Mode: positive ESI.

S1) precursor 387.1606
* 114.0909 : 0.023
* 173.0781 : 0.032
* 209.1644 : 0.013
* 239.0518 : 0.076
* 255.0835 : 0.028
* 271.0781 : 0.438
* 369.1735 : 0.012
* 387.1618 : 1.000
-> Candidate ion formulas, none certain: C22H27O4S+ (64% of fragment height). If C22H27O4S+: assigned ions: 271.0781 C16H15O2S+, 255.0835 C16H15OS+, 239.0518 C15H11OS+. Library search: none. RT = 8.2 min

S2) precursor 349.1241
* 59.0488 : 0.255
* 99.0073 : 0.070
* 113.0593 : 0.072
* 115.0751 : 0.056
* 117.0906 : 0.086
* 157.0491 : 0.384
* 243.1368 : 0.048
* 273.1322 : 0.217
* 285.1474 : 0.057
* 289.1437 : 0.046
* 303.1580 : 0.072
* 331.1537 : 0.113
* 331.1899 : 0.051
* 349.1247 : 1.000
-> Best ion formula, uncertain: C16H22NaO7+. RT = 9.1 min.
Peaks: m/z 59.0488 C3H7O+ | m/z 99.0073 C4H3O3+ | m/z 113.0593 C6H9O2+ | m/z 115.0751 C6H11O2+ | m/z 117.0906 C6H13O2+ | m/z 157.0491 C7H9O4+ | m/z 273.1322 C13H21O6+ loss of C3HNaO | m/z 349.1247 C16H22NaO7+ precursor

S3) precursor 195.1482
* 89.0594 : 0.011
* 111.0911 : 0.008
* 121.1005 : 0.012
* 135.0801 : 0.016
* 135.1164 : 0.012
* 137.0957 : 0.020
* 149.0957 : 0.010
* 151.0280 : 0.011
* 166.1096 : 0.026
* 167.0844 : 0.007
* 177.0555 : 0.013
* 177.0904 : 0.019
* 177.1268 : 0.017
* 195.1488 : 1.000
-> Best ion formula, uncertain: C11H19N2O+. RT = 9.5 min.
Peaks: m/z 111.0911 C6H11N2+ loss of C5H8O | m/z 121.1005 C9H13+ loss of C2H6N2O | m/z 135.0801 C9H11O+ loss of C2H8N2 | m/z 135.1164 C10H15+ loss of CH4N2O | m/z 137.0957 C9H13O+ loss of C2H6N2 | m/z 149.0957 C10H13O+ loss of CH6N2 | m/z 166.1096 C9H14N2O+• | m/z 195.1488 C11H19N2O+ precursor

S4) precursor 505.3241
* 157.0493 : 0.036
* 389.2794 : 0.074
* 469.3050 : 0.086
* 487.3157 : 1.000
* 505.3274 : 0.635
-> Ion C28H45N2O6+, likely [M+H]+ of C28H44N2O6; structure open. RT = 9.9 min.
Peaks: m/z 389.2794 C23H37N2O3+ | m/z 469.3050 C28H41N2O4+ loss of 2 H2O | m/z 487.3157 C28H43N2O5+ loss of H2O | m/z 505.3274 C28H45N2O6+ precursor

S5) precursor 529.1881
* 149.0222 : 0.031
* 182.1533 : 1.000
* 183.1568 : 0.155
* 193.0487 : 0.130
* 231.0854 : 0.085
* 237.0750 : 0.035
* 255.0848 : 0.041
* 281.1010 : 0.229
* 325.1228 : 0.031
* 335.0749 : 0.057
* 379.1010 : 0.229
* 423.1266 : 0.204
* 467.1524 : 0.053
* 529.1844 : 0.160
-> Ion C24H33O13+, likely [M+H]+ of C24H32O13; structure open. Much of the strong signal is not assigned to this ion. RT = 10.0 min

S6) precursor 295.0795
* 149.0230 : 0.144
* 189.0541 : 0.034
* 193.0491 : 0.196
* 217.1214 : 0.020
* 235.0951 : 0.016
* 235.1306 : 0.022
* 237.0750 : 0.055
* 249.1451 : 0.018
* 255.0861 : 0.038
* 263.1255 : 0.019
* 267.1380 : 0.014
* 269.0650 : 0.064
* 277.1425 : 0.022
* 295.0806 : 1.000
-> Losses from the precursor: C6H10O4 to 149.0230. Candidate ion formulas, none certain: C14H15O7+ (63% of fragment height). If C14H15O7+: main product ions: 269.0650 C12H13O7+, 237.0750 C12H13O5+, 193.0491 C10H9O4+, 189.0541 C11H9O3+, 149.0230 C8H5O3+. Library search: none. RT = 10.1 min

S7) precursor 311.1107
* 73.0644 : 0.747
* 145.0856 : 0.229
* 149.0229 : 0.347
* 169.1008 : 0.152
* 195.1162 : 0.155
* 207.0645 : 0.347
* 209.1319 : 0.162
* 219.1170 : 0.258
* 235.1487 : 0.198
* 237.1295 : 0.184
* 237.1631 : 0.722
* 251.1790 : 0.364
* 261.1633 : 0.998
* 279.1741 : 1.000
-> Ion C15H19O7+, likely [M+H]+ of C15H18O7; structure open. RT = 11.4 min

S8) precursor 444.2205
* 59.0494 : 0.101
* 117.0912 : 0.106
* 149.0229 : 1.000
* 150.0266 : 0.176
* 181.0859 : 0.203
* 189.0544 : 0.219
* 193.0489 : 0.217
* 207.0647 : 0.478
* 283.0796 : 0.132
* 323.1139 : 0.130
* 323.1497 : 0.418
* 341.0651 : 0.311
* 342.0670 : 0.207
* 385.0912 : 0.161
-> Best ion formula, uncertain: C21H34NO9+. Likely class: Benzene and substituted derivatives. RT = 11.9 min.
Peaks: m/z 59.0494 C3H7O+ | m/z 117.0912 C6H13O2+ | m/z 149.0229 C8H5O3+ | m/z 181.0859 C10H13O3+ | m/z 189.0544 C11H9O3+ | m/z 193.0489 C10H9O4+ | m/z 207.0647 C11H11O4+ | m/z 283.0796 C13H15O7+ | m/z 323.1497 C20H21NO3+•

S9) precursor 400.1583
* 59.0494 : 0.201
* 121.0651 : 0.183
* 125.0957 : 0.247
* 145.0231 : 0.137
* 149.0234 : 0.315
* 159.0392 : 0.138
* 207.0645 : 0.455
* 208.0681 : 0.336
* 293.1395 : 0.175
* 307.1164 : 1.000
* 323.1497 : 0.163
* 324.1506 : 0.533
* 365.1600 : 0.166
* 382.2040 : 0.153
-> By mass alone: 125.0957 C8H13O+, 59.0494 C3H7O+. No confident formula. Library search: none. RT = 12.1 min

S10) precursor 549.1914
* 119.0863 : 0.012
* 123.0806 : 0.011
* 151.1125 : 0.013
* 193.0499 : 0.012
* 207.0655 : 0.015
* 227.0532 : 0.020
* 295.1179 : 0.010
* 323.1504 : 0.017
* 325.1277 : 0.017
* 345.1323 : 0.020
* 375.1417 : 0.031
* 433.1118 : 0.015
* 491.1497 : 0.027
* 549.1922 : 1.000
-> The ion is C25H34NaO12+. RT = 12.8 min

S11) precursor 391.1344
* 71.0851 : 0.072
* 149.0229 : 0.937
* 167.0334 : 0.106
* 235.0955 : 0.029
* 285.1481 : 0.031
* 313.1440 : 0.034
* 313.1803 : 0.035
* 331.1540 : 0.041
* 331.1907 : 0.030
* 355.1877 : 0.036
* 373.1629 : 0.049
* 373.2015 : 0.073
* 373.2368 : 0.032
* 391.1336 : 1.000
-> Best ion formula, uncertain: C18H24NaO8+. This ion alone may not settle the call. RT = 12.8 min.
Peaks: m/z 71.0851 C5H11+ | m/z 149.0229 C8H5O3+ | m/z 167.0334 C8H7O4+ | m/z 391.1336 C18H24NaO8+ precursor

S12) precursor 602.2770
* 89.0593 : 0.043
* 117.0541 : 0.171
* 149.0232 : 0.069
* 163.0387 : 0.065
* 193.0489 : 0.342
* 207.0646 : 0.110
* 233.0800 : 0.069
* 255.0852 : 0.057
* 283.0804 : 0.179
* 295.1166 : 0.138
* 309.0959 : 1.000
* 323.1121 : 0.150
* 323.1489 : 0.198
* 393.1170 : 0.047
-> Ion C28H44NO13+, likely [M+NH4]+ of C28H40O13; structure open. RT = 13.5 min.
Peaks: m/z 89.0593 C4H9O2+ | m/z 117.0541 C5H9O3+ | m/z 149.0232 C8H5O3+ | m/z 163.0387 C9H7O3+ | m/z 193.0489 C10H9O4+ | m/z 207.0646 C11H11O4+ | m/z 233.0800 C13H13O4+ | m/z 255.0852 C12H15O6+ | m/z 283.0804 C13H15O7+ | m/z 295.1166 C15H19O6+ | m/z 309.0959 C15H17O7+ | m/z 323.1121 C16H19O7+ | m/z 323.1489 C17H23O6+

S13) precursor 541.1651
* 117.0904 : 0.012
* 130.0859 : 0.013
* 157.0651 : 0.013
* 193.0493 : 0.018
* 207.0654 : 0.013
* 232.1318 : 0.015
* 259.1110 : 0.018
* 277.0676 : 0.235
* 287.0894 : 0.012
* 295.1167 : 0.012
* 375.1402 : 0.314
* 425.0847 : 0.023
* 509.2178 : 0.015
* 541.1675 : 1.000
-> Ion C26H30NaO11+, likely [M+Na]+ of C26H30O11; structure open. RT = 13.5 min.
Peaks: m/z 157.0651 C11H9O+ | m/z 193.0493 C10H9O4+ | m/z 207.0654 C11H11O4+ | m/z 259.1110 C19H15O+ | m/z 277.0676 C12H14NaO6+ | m/z 375.1402 C18H24NaO7+ | m/z 541.1675 C26H30NaO11+ precursor

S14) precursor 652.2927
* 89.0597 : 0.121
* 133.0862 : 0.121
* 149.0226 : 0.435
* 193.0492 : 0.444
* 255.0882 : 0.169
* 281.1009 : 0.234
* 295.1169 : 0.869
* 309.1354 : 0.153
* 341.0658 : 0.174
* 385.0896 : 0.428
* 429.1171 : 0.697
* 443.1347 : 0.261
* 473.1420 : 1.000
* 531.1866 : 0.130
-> By mass alone: 89.0597 C4H9O2+. No confident formula. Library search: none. RT = 13.6 min

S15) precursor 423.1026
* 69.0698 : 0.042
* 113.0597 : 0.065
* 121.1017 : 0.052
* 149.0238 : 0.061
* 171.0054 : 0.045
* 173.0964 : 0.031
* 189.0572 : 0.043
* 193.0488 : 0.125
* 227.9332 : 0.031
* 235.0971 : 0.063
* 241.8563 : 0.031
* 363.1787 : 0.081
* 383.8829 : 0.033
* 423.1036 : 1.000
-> Best ion formula, uncertain: C21H20NaO8+. RT = 14.0 min

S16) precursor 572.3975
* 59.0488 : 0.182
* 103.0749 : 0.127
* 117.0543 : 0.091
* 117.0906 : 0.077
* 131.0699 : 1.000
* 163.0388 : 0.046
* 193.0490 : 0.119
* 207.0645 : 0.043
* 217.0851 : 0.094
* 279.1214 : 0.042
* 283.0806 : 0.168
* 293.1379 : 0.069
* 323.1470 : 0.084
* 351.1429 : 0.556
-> Best ion formula, uncertain: C27H58NO11+. RT = 14.2 min.
Peaks: m/z 59.0488 C3H7O+ | m/z 103.0749 C5H11O2+ | m/z 117.0543 C5H9O3+ | m/z 117.0906 C6H13O2+ | m/z 131.0699 C6H11O3+ | m/z 163.0388 C9H7O3+ | m/z 193.0490 C10H9O4+ | m/z 207.0645 C11H11O4+ | m/z 217.0851 C13H13O3+ | m/z 279.1214 C15H19O5+ | m/z 293.1379 C16H21O5+

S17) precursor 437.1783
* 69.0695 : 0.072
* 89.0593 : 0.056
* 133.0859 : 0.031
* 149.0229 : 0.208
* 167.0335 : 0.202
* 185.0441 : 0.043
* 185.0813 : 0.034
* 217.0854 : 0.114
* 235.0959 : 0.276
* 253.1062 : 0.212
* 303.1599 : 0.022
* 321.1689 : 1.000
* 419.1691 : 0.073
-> Best ion formula, uncertain: C22H29O9+. RT = 14.3 min.
Peaks: m/z 69.0695 C5H9+ | m/z 89.0593 C4H9O2+ | m/z 149.0229 C8H5O3+ | m/z 167.0335 C8H7O4+ | m/z 185.0441 C8H9O5+ | m/z 217.0854 C13H13O3+ | m/z 235.0959 C13H15O4+ | m/z 253.1062 C13H17O5+ | m/z 321.1689 C18H25O5+ | m/z 419.1691 C22H27O8+ loss of H2O

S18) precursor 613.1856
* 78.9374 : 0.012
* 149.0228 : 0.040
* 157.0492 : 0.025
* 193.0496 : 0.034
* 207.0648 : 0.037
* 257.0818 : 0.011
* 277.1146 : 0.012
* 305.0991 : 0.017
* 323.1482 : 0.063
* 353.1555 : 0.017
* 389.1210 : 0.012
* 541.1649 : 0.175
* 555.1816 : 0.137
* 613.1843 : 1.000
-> Best ion formula, uncertain: C29H34NaO13+. This scan alone may not settle the call. RT = 14.6 min.
Peaks: m/z 149.0228 C8H5O3+ | m/z 157.0492 C7H9O4+ | m/z 193.0496 C10H9O4+ | m/z 207.0648 C11H11O4+ | m/z 305.0991 C14H18NaO6+ | m/z 323.1482 C17H23O6+ | m/z 353.1555 C16H26NaO7+ | m/z 389.1210 C20H21O8+ | m/z 541.1649 C26H30NaO11+ loss of C3H4O2 | m/z 555.1816 C27H32NaO11+ loss of C2H2O2 | m/z 613.1843 C29H34NaO13+ precursor

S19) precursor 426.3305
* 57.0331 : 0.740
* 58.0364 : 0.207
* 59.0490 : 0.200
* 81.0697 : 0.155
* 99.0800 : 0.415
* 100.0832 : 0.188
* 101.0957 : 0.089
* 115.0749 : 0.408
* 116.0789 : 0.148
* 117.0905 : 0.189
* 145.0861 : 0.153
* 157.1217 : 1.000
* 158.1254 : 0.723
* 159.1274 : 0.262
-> By mass alone: 157.1217 C9H17O2+, 117.0905 C6H13O2+, 115.0749 C6H11O2+, 101.0957 C6H13O+, 99.0800 C6H11O+, 81.0697 C6H9+, 59.0490 C3H7O+, 57.0331 C3H5O+. No confident formula. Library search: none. RT = 14.8 min

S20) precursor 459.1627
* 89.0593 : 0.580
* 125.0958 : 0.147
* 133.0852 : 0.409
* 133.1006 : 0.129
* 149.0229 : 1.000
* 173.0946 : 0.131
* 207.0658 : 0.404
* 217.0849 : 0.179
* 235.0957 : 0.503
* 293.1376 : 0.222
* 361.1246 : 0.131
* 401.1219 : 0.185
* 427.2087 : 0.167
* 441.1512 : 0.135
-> Best ion formula, uncertain: C24H27O9+. RT = 15.1 min.
Possible structures for C24H26O9 [M+H]+ (probability): 0.29 O=C(O)c1ccc(C(=O)OCCCCOC(=O)c2ccc(C(=O)OCCCCO)cc2)cc1 | 0.71 other
Peaks: m/z 89.0593 C4H9O2+ | m/z 125.0958 C8H13O+ | m/z 133.0852 C6H13O3+ | m/z 133.1006 C10H13+ | m/z 149.0229 C8H5O3+ | m/z 173.0946 C12H13O+ | m/z 217.0849 C13H13O3+ | m/z 235.0957 C13H15O4+ | m/z 293.1376 C16H21O5+ | m/z 401.1219 C21H21O8+ loss of C3H6O

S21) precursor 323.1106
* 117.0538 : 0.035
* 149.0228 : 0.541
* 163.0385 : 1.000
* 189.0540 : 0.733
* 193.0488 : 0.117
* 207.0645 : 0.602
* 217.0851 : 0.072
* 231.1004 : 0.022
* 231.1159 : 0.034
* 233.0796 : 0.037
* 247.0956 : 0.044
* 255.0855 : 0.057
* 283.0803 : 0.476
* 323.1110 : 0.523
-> Best ion formula, uncertain: C16H19O7+. RT = 15.3 min.
Peaks: m/z 149.0228 C8H5O3+ | m/z 163.0385 C9H7O3+ | m/z 189.0540 C11H9O3+ | m/z 193.0488 C10H9O4+ | m/z 207.0645 C11H11O4+ | m/z 217.0851 C13H13O3+ | m/z 247.0956 C14H15O4+ loss of C2H4O3 | m/z 255.0855 C12H15O6+ loss of C4H4O | m/z 283.0803 C13H15O7+ loss of C3H4 | m/z 323.1110 C16H19O7+ precursor

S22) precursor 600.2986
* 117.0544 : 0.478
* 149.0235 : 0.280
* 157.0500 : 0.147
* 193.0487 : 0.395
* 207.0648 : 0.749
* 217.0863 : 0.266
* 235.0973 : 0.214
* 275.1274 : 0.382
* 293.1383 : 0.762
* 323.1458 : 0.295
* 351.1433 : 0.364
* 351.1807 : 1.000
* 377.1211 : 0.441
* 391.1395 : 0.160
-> Best ion formula, uncertain: C29H46NO12+. RT = 15.7 min.
Peaks: m/z 117.0544 C5H9O3+ | m/z 149.0235 C8H5O3+ | m/z 157.0500 C7H9O4+ | m/z 193.0487 C10H9O4+ | m/z 207.0648 C11H11O4+ | m/z 275.1274 C16H19O4+ | m/z 293.1383 C16H21O5+ | m/z 351.1433 C18H23O7+

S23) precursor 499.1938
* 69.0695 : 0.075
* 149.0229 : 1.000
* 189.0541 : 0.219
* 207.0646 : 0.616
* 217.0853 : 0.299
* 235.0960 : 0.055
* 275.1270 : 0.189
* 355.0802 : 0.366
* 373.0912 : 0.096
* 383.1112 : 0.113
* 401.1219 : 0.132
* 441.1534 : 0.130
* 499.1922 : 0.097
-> Ion C27H31O9+, likely [M+H]+ of C27H30O9; structure open. RT = 16.2 min.
Peaks: m/z 69.0695 C5H9+ | m/z 149.0229 C8H5O3+ | m/z 189.0541 C11H9O3+ | m/z 207.0646 C11H11O4+ | m/z 217.0853 C13H13O3+ | m/z 235.0960 C13H15O4+ | m/z 275.1270 C16H19O4+ | m/z 355.0802 C19H15O7+ | m/z 373.0912 C19H17O8+ | m/z 383.1112 C21H19O7+ | m/z 401.1219 C21H21O8+ loss of C6H10O | m/z 441.1534 C24H25O8+ loss of C3H6O | m/z 499.1922 C27H31O9+ precursor

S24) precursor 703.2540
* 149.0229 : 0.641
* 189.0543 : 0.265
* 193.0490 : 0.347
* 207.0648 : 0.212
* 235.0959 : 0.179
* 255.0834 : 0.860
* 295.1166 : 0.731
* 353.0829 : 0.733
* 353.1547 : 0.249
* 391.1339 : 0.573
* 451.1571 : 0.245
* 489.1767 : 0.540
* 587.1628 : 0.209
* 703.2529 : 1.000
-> Ion C33H44NaO15+, likely [M+Na]+ of C33H44O15; structure open. RT = 17.3 min.
Peaks: m/z 149.0229 C8H5O3+ | m/z 189.0543 C11H9O3+ | m/z 193.0490 C10H9O4+ | m/z 207.0648 C11H11O4+ | m/z 235.0959 C13H15O4+ | m/z 255.0834 C10H16NaO6+ | m/z 295.1166 C15H19O6+ | m/z 353.0829 C14H18NaO9+ | m/z 353.1547 C16H26NaO7+ | m/z 391.1339 C18H24NaO8+ | m/z 489.1767 C16H34NaO15+ | m/z 703.2529 C33H44NaO15+ precursor

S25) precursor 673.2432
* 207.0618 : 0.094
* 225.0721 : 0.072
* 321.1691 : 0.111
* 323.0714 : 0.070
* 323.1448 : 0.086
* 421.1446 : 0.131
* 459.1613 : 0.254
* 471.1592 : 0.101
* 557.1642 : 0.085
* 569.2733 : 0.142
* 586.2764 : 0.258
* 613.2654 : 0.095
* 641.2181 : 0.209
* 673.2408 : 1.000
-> Best ion formula, uncertain: C32H42NaO14+. RT = 17.5 min.
Peaks: m/z 207.0618 C9H12NaO4+ | m/z 225.0721 C9H14NaO5+ | m/z 321.1691 C18H25O5+ | m/z 323.1448 C15H24NaO6+ | m/z 421.1446 C19H26NaO9+ | m/z 459.1613 C22H28NaO9+ | m/z 471.1592 C23H28NaO9+ | m/z 641.2181 C31H38NaO13+ loss of CH4O | m/z 673.2408 C32H42NaO14+ precursor

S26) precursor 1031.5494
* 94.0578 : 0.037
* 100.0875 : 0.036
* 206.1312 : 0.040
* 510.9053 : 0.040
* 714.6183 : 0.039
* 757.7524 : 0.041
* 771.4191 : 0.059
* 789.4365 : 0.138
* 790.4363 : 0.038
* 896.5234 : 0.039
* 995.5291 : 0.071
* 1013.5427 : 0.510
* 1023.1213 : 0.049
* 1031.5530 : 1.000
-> Losses from the precursor: H2O to 1013.5427, 2 H2O to 995.5291. No confident formula. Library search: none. RT = 17.9 min

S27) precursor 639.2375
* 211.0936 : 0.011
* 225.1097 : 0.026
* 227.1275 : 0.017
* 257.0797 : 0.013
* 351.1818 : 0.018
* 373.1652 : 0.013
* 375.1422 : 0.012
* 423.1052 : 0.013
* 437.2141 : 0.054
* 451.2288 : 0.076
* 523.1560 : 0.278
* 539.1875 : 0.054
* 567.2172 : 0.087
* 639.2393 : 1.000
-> Best ion formula, uncertain: C32H40NaO12+. RT = 18.0 min.
Peaks: m/z 225.1097 C10H18NaO4+ | m/z 227.1275 C12H19O4+ | m/z 257.0797 C15H13O4+ | m/z 375.1422 C20H23O7+ | m/z 523.1560 C26H28NaO10+ | m/z 567.2172 C29H36NaO10+ loss of C3H4O2 | m/z 639.2393 C32H40NaO12+ precursor

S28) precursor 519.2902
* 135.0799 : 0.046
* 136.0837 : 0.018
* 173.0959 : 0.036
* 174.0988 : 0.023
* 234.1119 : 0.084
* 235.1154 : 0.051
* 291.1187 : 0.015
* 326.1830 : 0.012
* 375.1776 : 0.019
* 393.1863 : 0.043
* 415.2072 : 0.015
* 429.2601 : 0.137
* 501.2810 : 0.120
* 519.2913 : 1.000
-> Ion C27H44NaO8+, likely [M+Na]+ of C27H44O8; structure open. RT = 18.1 min.
Peaks: m/z 135.0799 C9H11O+ | m/z 173.0959 C12H13O+ | m/z 291.1187 C14H20NaO5+ | m/z 375.1776 C19H28NaO6+ | m/z 393.1863 C19H30NaO7+ | m/z 415.2072 C22H32NaO6+ | m/z 429.2601 C24H38NaO5+ loss of C3H6O3 | m/z 501.2810 C27H42NaO7+ loss of H2O | m/z 519.2913 C27H44NaO8+ precursor

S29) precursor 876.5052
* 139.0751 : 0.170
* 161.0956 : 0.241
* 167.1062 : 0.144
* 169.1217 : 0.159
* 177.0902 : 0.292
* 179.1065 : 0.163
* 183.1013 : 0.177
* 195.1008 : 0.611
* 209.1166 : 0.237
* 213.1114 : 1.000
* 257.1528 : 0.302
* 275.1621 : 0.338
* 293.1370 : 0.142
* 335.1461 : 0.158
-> [M+NH4]+ of C47H70O14; probably pectenotoxin 2, CC1=CC(C)CC2(C)CCC(O2)C23CCC(C)(CC(O2)C2OC(C)(CC2=O)C(O)C2CCC4(CCCC(O4)C(C)C(=O)OC4CC(C5(O)OCCC(C)C5O)OC4C=C1)O2)O3 or a near isomer. Likely class: Macrolides and analogues. RT = 18.5 min.
Possible structures for C47H70O14 [M+NH4]+ (probability): 0.23 pectenotoxin 2, CC1=CC(C)CC2(C)CCC(O2)C23CCC(C)(CC(O2)C2OC(C)(CC2=O)C(O)C2CCC4(CCCC(O4)C(C)C(=O)OC4CC(C5(O)OCCC(C)C5O)OC4C=C1)O2)O3 | 0.10 CC1=CC(C)CC2(C)CCC(O2)C23CCC(C)(CC(O2)C2OC(C)(CC2=O)C2OC4(CCCC(O4)C(C)C(=O)OC4CC(C5(O)OCCC(C)C5O)OC4C=C1)CCC2O)O3 | 0.67 other
Peaks: m/z 139.0751 C8H11O2+ | m/z 161.0956 C11H13O+ | m/z 167.1062 C10H15O2+ | m/z 169.1217 C10H17O2+ | m/z 177.0902 C11H13O2+ | m/z 179.1065 C11H15O2+ | m/z 183.1013 C10H15O3+ | m/z 195.1008 C11H15O3+ | m/z 209.1166 C12H17O3+ | m/z 213.1114 C11H17O4+ | m/z 257.1528 C17H21O2+ | m/z 293.1370 C16H21O5+

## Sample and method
Source given for the study: environmental samples
Acquired on: LTQ Orbitrap Elite
Study design: Bulk seawater dissolved organic matter from a diatom bloom time series (SeaScape2019 Bloom 1+2) was profiled by non-targeted metabolomics. Samples were collected on successive days, with blanks and QC runs.
Sample metadata: material: bulk seawater dissolved organic matter; extract: solid phase extraction, PPL 200 mg
Data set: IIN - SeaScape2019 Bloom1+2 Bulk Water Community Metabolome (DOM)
